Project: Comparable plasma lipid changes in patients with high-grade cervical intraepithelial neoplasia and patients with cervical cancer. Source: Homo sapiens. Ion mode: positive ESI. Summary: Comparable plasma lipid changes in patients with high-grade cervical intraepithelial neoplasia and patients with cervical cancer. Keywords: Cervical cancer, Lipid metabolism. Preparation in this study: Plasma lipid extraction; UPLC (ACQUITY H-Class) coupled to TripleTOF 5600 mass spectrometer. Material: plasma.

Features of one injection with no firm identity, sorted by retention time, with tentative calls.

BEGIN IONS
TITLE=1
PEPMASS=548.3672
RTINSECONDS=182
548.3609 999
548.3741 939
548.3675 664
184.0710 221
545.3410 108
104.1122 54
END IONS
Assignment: Ion formula probably C28H55NO7P+.

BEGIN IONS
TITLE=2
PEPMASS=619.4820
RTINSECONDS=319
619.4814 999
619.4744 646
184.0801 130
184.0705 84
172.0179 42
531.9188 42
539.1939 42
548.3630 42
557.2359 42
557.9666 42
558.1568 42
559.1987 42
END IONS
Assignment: Ion formula probably C33H68N2O6P+.

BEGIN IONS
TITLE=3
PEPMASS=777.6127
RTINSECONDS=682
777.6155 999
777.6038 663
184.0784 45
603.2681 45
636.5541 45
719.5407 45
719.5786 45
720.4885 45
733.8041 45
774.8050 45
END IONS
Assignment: Ion formula probably C42H86N2O8P+.

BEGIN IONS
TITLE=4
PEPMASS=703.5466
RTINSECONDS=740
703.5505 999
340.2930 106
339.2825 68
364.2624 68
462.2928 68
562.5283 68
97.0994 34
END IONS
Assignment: Ion formula probably C39H77NO7P+. What was isolated is the M+1 isotope of that ion.

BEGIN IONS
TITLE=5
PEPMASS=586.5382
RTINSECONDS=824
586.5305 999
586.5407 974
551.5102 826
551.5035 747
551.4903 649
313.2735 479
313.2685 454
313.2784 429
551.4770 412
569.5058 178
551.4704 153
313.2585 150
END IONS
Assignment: Ion formula probably C35H72NO5+. A better scan would help confirm this.

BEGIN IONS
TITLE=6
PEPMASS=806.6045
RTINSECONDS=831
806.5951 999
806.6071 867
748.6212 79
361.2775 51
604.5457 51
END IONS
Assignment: Ion formula probably C47H85NO7P+. A better scan would help confirm this.

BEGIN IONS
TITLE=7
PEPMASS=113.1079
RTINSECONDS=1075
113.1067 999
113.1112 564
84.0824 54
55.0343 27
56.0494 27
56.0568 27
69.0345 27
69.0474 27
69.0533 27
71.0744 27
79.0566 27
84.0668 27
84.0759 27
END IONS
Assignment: Ion formula probably C6H13N2+.

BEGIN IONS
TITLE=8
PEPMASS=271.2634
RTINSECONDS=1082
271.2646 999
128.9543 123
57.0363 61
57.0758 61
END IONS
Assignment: Ion formula probably C17H35O2+.
